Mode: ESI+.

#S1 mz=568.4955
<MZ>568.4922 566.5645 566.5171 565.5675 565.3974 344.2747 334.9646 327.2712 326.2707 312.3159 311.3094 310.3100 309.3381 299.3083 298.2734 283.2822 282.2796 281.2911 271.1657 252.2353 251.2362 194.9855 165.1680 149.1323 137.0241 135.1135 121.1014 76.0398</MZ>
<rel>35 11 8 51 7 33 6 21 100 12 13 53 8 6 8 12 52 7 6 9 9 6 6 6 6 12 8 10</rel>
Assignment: Tentative composition C34H66NO5+. A better scan would help confirm this. Retention time: 13.5 min.

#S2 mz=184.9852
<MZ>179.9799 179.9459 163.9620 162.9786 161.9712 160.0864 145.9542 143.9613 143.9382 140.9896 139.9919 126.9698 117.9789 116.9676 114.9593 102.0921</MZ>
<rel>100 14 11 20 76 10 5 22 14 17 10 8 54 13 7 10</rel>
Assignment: Likely inorganic or metal-containing ion. Estimated probability 0.80. Retention time: 13.5 min.

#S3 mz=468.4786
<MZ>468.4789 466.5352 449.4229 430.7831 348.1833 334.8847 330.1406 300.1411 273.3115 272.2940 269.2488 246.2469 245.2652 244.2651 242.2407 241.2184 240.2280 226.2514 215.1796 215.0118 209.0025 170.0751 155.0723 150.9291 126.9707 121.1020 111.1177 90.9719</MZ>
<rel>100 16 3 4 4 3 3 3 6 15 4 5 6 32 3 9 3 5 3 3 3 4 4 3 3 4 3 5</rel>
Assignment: Tentative composition C30H62NO2+. A better scan would help confirm this. Retention time: 13.6 min.

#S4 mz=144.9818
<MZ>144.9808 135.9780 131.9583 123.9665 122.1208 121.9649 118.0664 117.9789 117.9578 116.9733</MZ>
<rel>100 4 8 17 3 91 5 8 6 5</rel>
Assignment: Likely inorganic or metal-containing ion. Estimated probability 0.80. Retention time: 13.7 min.

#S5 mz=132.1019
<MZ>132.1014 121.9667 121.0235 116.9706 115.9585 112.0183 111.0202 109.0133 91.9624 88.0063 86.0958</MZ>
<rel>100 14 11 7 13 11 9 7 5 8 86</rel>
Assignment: [M+H]+ of C6H13NO2; a weak lead is Leucine, CC(C)CC(N)C(=O)O or something close to it. Class: Carboxylic acids and derivatives. A better scan would help confirm this. Estimated probability 0.58. Retention time: 13.7 min.
Fragment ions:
- 132.1014: C6H14NO2+ (precursor)
- 86.0958: C5H12N+ (loss of CH2O2)
Ranked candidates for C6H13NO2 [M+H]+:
- Leucine, CC(C)CC(N)C(=O)O: 58%
- Isoleucine, CCC(C)C(N)C(=O)O: 8%
- none of these: 34%

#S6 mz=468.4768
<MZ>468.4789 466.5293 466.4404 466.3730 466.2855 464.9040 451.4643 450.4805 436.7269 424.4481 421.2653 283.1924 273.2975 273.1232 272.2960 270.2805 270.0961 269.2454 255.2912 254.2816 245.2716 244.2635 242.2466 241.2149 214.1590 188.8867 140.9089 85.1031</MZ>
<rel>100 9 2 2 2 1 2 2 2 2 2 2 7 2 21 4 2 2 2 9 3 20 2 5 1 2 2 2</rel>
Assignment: Tentative composition C30H62NO2+. Retention time: 13.7 min.

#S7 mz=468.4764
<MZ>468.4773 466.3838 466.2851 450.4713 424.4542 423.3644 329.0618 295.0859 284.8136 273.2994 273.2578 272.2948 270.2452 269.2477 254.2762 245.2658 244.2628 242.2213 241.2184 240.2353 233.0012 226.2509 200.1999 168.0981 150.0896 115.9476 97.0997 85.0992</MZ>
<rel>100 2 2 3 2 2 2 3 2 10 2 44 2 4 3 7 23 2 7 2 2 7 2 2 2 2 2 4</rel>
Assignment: Tentative composition C30H62NO2+. Estimated probability 0.58. Retention time: 13.7 min.
Fragment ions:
- 468.4773: C30H62NO2+ (precursor)
- 272.2948: C17H38NO+
- 269.2477: C17H33O2+
- 244.2628: C15H34NO+

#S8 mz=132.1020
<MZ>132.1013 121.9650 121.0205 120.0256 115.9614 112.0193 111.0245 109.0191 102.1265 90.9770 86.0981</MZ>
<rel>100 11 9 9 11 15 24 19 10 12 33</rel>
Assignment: The ion is C6H14NO2+. Retention time: 13.7 min.

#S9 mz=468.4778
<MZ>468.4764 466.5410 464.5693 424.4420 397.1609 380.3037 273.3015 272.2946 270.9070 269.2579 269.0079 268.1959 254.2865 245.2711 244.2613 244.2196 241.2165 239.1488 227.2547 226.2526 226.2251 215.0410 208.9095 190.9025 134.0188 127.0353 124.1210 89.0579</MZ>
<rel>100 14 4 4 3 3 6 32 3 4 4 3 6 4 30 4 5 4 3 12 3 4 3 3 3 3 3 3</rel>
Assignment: Tentative composition C30H62NO2+. Retention time: 13.7 min.

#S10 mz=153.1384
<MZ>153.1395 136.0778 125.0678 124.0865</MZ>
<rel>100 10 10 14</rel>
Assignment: Tentative composition C9H17N2+. A better scan would help confirm this. Retention time: 13.8 min.

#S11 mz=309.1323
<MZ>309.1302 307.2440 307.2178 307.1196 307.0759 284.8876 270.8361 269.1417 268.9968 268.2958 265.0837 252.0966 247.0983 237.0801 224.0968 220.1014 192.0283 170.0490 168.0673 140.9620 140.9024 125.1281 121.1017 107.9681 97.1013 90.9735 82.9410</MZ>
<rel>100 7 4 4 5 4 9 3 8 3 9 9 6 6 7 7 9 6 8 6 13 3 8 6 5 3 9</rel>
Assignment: Low-mass fragments fit 121.1017 C9H13+, 97.1013 C7H13+. Retention time: 13.8 min.

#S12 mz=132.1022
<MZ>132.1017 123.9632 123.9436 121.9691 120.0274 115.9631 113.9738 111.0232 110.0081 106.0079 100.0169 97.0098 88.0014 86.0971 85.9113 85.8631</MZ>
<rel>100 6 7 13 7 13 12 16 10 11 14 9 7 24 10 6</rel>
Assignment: The ion is C6H14NO2+. A better scan would help confirm this. Retention time: 13.9 min.

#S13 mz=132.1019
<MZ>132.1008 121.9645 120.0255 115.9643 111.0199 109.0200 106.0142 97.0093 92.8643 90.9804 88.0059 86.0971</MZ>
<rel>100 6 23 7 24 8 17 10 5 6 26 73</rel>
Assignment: [M+H]+ of C6H13NO2; a weak lead is Leucine, CC(C)CC(N)C(=O)O or something close to it. Retention time: 13.9 min.

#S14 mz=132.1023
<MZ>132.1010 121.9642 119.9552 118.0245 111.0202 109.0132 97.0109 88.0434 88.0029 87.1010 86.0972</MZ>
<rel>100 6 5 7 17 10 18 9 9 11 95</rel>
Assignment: [M+H]+ of C6H13NO2; a weak lead is Leucine, CC(C)CC(N)C(=O)O or something close to it. Class: Carboxylic acids and derivatives. A better scan would help confirm this. Estimated probability 0.56. Retention time: 14.0 min.
Fragment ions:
- 132.1010: C6H14NO2+ (precursor)
- 86.0972: C5H12N+ (loss of CH2O2)
Ranked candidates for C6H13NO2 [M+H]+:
- Leucine, CC(C)CC(N)C(=O)O: 56%
- Isoleucine, CCC(C)C(N)C(=O)O: 7%
- none of these: 37%

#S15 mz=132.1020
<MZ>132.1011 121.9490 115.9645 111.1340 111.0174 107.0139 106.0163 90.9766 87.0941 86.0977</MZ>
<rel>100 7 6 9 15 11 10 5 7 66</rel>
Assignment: The ion is C6H14NO2+. A better scan would help confirm this. Retention time: 14.0 min.

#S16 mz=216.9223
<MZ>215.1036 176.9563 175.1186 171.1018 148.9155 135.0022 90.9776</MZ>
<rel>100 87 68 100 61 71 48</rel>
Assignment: Tentative composition C5H4Cl3O3+. A better scan would help confirm this. Retention time: 14.0 min.

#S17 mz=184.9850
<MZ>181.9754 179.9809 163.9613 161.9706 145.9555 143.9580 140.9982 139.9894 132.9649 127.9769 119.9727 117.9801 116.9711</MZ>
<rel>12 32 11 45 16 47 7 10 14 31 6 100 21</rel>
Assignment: Likely inorganic or metal-containing ion. Estimated probability 0.80. Retention time: 14.1 min.

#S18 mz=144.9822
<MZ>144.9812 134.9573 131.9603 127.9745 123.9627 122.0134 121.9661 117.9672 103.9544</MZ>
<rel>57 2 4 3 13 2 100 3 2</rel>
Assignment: Likely inorganic or metal-containing ion. Estimated probability 0.80. Retention time: 14.2 min.

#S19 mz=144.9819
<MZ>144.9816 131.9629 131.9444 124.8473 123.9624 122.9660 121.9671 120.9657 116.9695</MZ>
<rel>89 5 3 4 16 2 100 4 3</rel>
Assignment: Likely inorganic or metal-containing ion. Estimated probability 0.80. Retention time: 14.2 min.

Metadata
Organism: Mus musculus
MS platform: maXis
Material: cecum
Treatment: poly I:C, no Streptococcus
Dataset: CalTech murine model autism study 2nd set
